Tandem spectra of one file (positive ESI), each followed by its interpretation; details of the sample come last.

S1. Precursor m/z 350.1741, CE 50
>70% at m/z 72.081 [C4H10N+]; 173.128 [C8H17N2O2+].
30-70% at m/z 74.060 [C3H8NO+].
10-30% at m/z 56.049 [C3H6N+]; 101.071 [C4H9N2O+]; 128.107 [C7H14NO+].
<10% at m/z 55.054 [C4H7+]; 58.065 [C3H8N+]; 61.011; 73.040; 84.045 [C4H6NO+]; 96.081; 104.053 [C4H10NS+]; 110.097 [C7H12N+]; 112.076; 112.112; 129.102 [C6H13N2O+]; 133.032; 150.058 [C5H12NO2S+]; 155.119; 201.124 [C9H17N2O3+]; 249.129.
ID: [M+H]+ of C14H27N3O5S; a weak lead is Thr-Val-Met, CSCCC(NC(=O)C(NC(=O)C(N)C(C)O)C(C)C)C(=O)O or something close to it. (p = 0.68). Elutes at 6.2 min.
Possible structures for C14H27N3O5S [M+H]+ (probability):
  Thr-Val-Met, CSCCC(NC(=O)C(NC(=O)C(N)C(C)O)C(C)C)C(=O)O 68%
  Val-Thr-Met, CSCCC(NC(=O)C(NC(=O)C(N)C(C)C)C(C)O)C(=O)O 5%
  other 27%

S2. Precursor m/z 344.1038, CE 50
>70% at m/z 70.065 [C4H8N+].
30-70% at m/z 86.096 [C5H12N+].
10-30% at m/z 71.068; 72.081 [C4H10N+].
<10% at m/z 84.045 [C4H6NO+]; 315.727.
ID: [M+K]+ of C12H23N3O4S; a weak lead is Val-Gly-Met, CSCCC(NC(=O)CNC(=O)C(N)C(C)C)C(=O)O or something close to it. This ion alone may not settle the call. (p = 0.50). Elutes at 6.2 min.

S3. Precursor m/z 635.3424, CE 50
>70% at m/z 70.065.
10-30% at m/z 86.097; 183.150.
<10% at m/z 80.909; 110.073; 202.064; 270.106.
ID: Small ions: 86.097 C5H12N+, 70.065 C4H8N+. Possible markers: 70.065 (proline immonium). Elutes at 6.2 min.

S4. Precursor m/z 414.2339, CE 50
>70% at m/z 70.065 [C4H8N+].
10-30% at m/z 72.081 [C4H10N+]; 127.086 [C6H11N2O+]; 155.081 [C7H11N2O2+]; 187.108 [C8H15N2O3+].
<10% at m/z 76.926; 102.975; 115.959; 143.118 [C7H15N2O+]; 183.149 [C10H19N2O+]; 217.150; 244.130 [C10H18N3O4+].
ID: [M+H]+ of C18H31N5O6; a weak lead is CC(N)C(=O)NC(C(=O)NCC(=O)N1CCCC1C(=O)NC(C)C(=O)O)C(C)C or something close to it. (p = 0.51). Elutes at 6.2 min.
Possible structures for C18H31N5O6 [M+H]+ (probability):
  CC(N)C(=O)NC(C(=O)NCC(=O)N1CCCC1C(=O)NC(C)C(=O)O)C(C)C 39%
  CC(NC(=O)C1CCCN1C(=O)CNC(=O)C(C)NC(=O)C(N)C(C)C)C(=O)O (in silico) 3%
  other 58%

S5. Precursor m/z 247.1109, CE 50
>70% at m/z 70.065 [C4H8N+].
<10% at m/z 56.049; 61.011; 104.053; 116.070; 247.110 [C10H19N2O3S+ precursor].
ID: [M+H]+ of C10H18N2O3S; probably Methionylproline, CSCCC(N)C(=O)N1CCCC1C(=O)O or a near isomer. (p = 0.73). Elutes at 6.2 min.
Possible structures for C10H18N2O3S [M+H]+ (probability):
  Methionylproline, CSCCC(N)C(=O)N1CCCC1C(=O)O 73%
  Prolyl-Methionine, CSCCC(NC(=O)C1CCCN1)C(=O)O 4%
  other 23%

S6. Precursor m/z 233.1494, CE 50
>70% at m/z 74.060 [C3H8NO+].
10-30% at m/z 56.049 [C3H6N+]; 86.096 [C5H12N+]; 132.102 [C6H14NO2+].
<10% at m/z 57.033; 58.065 [C3H8N+]; 69.070; 84.044; 101.071; 142.122; 169.133; 187.145 [C9H19N2O2+]; 233.151 [C10H21N2O4+ precursor].
ID: C10H21N2O4+; most likely C10H20N2O4 as [M+H]+. No structure assigned. (p = 0.99). Elutes at 6.2 min.
Possible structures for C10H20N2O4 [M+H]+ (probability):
  Threonylleucine, CC(C)CC(NC(=O)C(N)C(C)O)C(=O)O 30%
  Thr-Ile, CCC(C)C(NC(=O)C(N)C(C)O)C(=O)O 10%
  other 60%

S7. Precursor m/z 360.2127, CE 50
>70% at m/z 72.081 [C4H10N+]; 86.096 [C5H12N+].
30-70% at m/z 84.044 [C4H6NO+]; 183.113 [C9H15N2O2+]; 201.123 [C9H17N2O3+].
10-30% at m/z 102.055 [C4H8NO2+]; 132.102 [C6H14NO2+].
<10% at m/z 55.054 [C4H7+]; 56.049 [C3H6N+]; 69.070; 91.055; 110.097; 118.087; 129.066; 138.091 [C8H12NO+]; 156.102 [C8H14NO2+]; 185.165 [C10H21N2O+]; 197.128 [C10H17N2O2+]; 211.108; 215.139 [C10H19N2O3+]; 229.118; 231.171.
ID: [M+H]+ of C16H29N3O6; a weak lead is Glu-Val-Leu, CC(C)CC(NC(=O)C(NC(=O)C(N)CCC(=O)O)C(C)C)C(=O)O or something close to it. (p = 0.52). Elutes at 6.2 min.
Possible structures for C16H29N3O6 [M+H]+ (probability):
  Glu-Val-Ile, CCC(C)C(NC(=O)C(NC(=O)C(N)CCC(=O)O)C(C)C)C(=O)O 30%
  Glu-Val-Leu, CC(C)CC(NC(=O)C(NC(=O)C(N)CCC(=O)O)C(C)C)C(=O)O 10%
  other 60%

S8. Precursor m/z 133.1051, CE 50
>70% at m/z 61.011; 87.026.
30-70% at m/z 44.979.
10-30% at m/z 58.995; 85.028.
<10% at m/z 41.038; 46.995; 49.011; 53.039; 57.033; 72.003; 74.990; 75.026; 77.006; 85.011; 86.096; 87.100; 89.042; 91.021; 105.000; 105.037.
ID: Composition C6H14NO2+; not identified further. The selected precursor is its M+1 isotope peak. The spectrum may be mixed. Elutes at 6.2 min.

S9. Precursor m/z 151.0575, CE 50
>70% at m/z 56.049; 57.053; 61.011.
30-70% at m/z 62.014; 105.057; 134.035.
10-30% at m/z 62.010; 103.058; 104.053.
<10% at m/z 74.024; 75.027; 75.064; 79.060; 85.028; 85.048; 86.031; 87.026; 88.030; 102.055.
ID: Small ions: 74.024 C2H4NO2+, 56.049 C3H6N+. The spectrum may be mixed. Elutes at 6.2 min.

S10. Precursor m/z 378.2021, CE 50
>70% at m/z 136.076 [C8H10NO+].
30-70% at m/z 70.065 [C4H8N+]; 72.081 [C4H10N+]; 91.054 [C7H7+]; 116.070 [C5H10NO2+].
10-30% at m/z 130.065 [C9H8N+]; 175.088; 203.082 [C11H11N2O2+]; 245.091 [C13H13N2O3+].
<10% at m/z 76.007; 88.029; 126.091 [C7H12NO+]; 235.145; 241.219; 256.084; 371.758.
ID: [M+H]+ of C19H27N3O5; a weak lead is Val-Tyr-Pro, CC(C)C(N)C(=O)NC(Cc1ccc(O)cc1)C(=O)N1CCCC1C(=O)O or something close to it. Class: Carboxylic acids and derivatives. (p = 0.51). Elutes at 6.2 min.
Possible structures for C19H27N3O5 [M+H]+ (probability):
  Val-Tyr-Pro, CC(C)C(N)C(=O)NC(Cc1ccc(O)cc1)C(=O)N1CCCC1C(=O)O 51%
  Tyr-Val-Pro, CC(C)C(NC(=O)C(N)Cc1ccc(O)cc1)C(=O)N1CCCC1C(=O)O 5%
  other 44%

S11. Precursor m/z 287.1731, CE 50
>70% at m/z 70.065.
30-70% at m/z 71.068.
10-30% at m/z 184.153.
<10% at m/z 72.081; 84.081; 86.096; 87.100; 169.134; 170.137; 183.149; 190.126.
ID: Small ions: 86.096 C5H12N+, 70.065 C4H8N+. Possible markers: 70.065 (proline immonium). The spectrum may be mixed. Elutes at 6.2 min.

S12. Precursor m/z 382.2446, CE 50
>70% at m/z 110.071 [C5H8N3+].
10-30% at m/z 86.096 [C5H12N+]; 166.062 [C7H8N3O2+]; 178.134 [C10H16N3+]; 251.151 [C12H19N4O2+]; 253.152 [C11H19N5O2+•]; 269.111 [C10H15N5O4+•].
<10% at m/z 70.065; 72.081 [C4H10N+]; 83.060 [C4H7N2+]; 95.060 [C5H7N2+]; 124.036; 152.032; 156.077 [C6H10N3O2+]; 170.041; 223.155 [C11H19N4O+]; 234.124; 251.099; 269.160 [C12H21N4O3+]; 283.127; 284.823; 287.872.
ID: [M+H]+ of C18H31N5O4; a weak lead is CCC(C)C(N)C(=O)NC(Cc1cnc[nH]1)C(=O)NC(CC(C)C)C(=O)O or something close to it. (p = 0.52) The spectrum may be mixed. Elutes at 6.2 min.
Possible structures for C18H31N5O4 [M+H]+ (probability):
  CC(C)CC(N)C(=O)NC(Cc1cnc[nH]1)C(=O)NC(CC(C)C)C(=O)O 15%
  CCC(C)C(NC(=O)C(Cc1cnc[nH]1)NC(=O)C(N)CC(C)C)C(=O)O 9%
  CCC(C)C(N)C(=O)NC(Cc1cnc[nH]1)C(=O)NC(CC(C)C)C(=O)O 5%
  CCC(C)C(N)C(=O)NC(Cc1cnc[nH]1)C(=O)NC(C(=O)O)C(C)CC 4%
  other 67%

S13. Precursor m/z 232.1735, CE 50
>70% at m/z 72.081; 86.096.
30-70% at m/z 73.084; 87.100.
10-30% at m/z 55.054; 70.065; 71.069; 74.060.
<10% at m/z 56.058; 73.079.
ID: [M+H]+ of C11H22N2O3; a weak lead is ValylIsoleucine, CCC(C)C(NC(=O)C(N)C(C)C)C(=O)O or something close to it. Class: Carboxylic acids and derivatives. The selected precursor is its M+1 isotope peak. (p = 0.51). Elutes at 6.2 min.

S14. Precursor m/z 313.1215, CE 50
>70% at m/z 136.076 [C8H10NO+].
30-70% at m/z 91.054 [C7H7+].
10-30% at m/z 119.049 [C8H7O+].
<10% at m/z 56.050 [C3H6N+]; 61.010 [C2H5S+]; 70.065; 77.893; 95.061; 110.072; 144.018; 154.159; 225.002.
ID: [M+H]+ of C14H20N2O4S; probably Tyr-Met, CSCCC(NC(=O)C(N)Cc1ccc(O)cc1)C(=O)O or a near isomer. Class: Carboxylic acids and derivatives. (p = 0.71). Elutes at 6.2 min.
Possible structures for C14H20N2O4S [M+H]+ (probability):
  Tyr-Met, CSCCC(NC(=O)C(N)Cc1ccc(O)cc1)C(=O)O 71%
  Methionyl-tyrosine, CSCCC(N)C(=O)NC(Cc1ccc(O)cc1)C(=O)O 4%
  other 25%

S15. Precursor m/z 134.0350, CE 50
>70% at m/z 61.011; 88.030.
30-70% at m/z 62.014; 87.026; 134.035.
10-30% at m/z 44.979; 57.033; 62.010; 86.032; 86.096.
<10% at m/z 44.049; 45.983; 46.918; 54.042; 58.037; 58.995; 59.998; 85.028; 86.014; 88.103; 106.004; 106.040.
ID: Precursor loses CH2O2 to 88.030, CH4S to 86.032. Small ions: 106.040 C5H4N3+, 85.028 C4H5O2+, 57.033 C3H5O+, 44.049 C2H6N+. Elutes at 6.2 min.

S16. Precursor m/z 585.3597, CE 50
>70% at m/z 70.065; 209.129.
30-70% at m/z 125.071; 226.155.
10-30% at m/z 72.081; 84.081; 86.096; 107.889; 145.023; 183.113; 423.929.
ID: Small ions: 125.071 C6H9N2O+, 86.096 C5H12N+, 84.081 C5H10N+, 72.081 C4H10N+, 70.065 C4H8N+. Possible markers: 86.096 (leucine or isoleucine immonium), 84.081 (lysine or pipecolate immonium), 70.065 (proline immonium). Elutes at 6.2 min.

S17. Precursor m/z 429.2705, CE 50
>70% at m/z 70.065 [C4H8N+].
30-70% at m/z 84.081 [C5H10N+].
10-30% at m/z 60.941; 72.081 [C4H10N+]; 86.096 [C5H12N+]; 95.890.
ID: [2M+H]+ of C10H18N2O3; a weak lead is H-Pro-Val-OH, CC(C)C(NC(=O)C1CCCN1)C(=O)O or something close to it. This ion alone may not settle the call. (p = 0.68). Elutes at 6.2 min.

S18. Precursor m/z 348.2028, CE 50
>70% at m/z 72.081 [C4H10N+]; 173.128 [C8H17N2O2+].
30-70% at m/z 74.060 [C3H8NO+].
10-30% at m/z 56.049 [C3H6N+]; 101.071 [C4H9N2O+]; 128.107 [C7H14NO+].
<10% at m/z 55.054 [C4H7+]; 58.065 [C3H8N+]; 61.011; 70.065 [C4H8N+]; 73.040; 84.044 [C4H6NO+]; 84.081; 96.081 [C6H10N+]; 104.053; 110.097 [C7H12N+]; 112.112; 116.071; 129.102 [C6H13N2O+]; 133.032; 150.058; 201.124 [C9H17N2O3+].
ID: Composition C17H26N5O3+; not identified further. A better scan would help confirm this. (p = 0.91). Elutes at 6.2 min.

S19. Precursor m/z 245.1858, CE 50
>70% at m/z 86.096 [C5H12N+].
10-30% at m/z 70.065 [C4H8N+].
<10% at m/z 50.931; 69.070 [C5H9+]; 72.080; 86.060; 181.097.
ID: [M+H]+ of C12H24N2O3; a weak lead is H-Leu-Ile-OH, CCC(C)C(NC(=O)C(N)CC(C)C)C(=O)O or something close to it. Class: Carboxylic acids and derivatives. (p = 0.58). Elutes at 6.2 min.

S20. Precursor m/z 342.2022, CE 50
>70% at m/z 70.065 [C4H8N+].
10-30% at m/z 72.081 [C4H10N+]; 86.096 [C5H12N+]; 127.086 [C6H11N2O+]; 155.082 [C7H11N2O2+]; 187.108 [C8H15N2O3+].
<10% at m/z 55.054; 65.908; 73.084; 84.044 [C4H6NO+]; 84.081; 85.047; 87.100; 102.946; 107.970; 132.102 [C6H14NO2+]; 141.102; 183.113 [C9H15N2O2+]; 244.130; 254.148.
ID: C16H28N3O5+; most likely C16H27N3O5 as [M+H]+. No structure assigned. (p = 0.87). Elutes at 6.3 min.

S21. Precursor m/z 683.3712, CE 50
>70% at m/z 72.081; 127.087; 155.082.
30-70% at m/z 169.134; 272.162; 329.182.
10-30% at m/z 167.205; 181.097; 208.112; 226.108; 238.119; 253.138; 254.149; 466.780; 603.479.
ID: Small ions: 169.134 C9H17N2O+, 155.082 C7H11N2O2+, 127.087 C6H11N2O+, 72.081 C4H10N+. Elutes at 6.3 min.

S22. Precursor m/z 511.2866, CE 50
>70% at m/z 70.065 [C4H8N+].
10-30% at m/z 127.086 [C6H11N2O+]; 155.081 [C7H11N2O2+]; 382.176 [C21H24N3O4+].
<10% at m/z 86.097 [C5H12N+]; 141.102 [C7H13N2O+]; 183.149 [C10H19N2O+]; 269.093; 336.172; 437.859.
ID: C23H39N6O7+; most likely C23H38N6O7 as [M+H]+. No structure assigned. Class: Polypeptides. (p = 0.85) The spectrum may be mixed. Elutes at 6.3 min.

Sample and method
Mass spectrometer: Thermo Orbitrap Exploris 240
Run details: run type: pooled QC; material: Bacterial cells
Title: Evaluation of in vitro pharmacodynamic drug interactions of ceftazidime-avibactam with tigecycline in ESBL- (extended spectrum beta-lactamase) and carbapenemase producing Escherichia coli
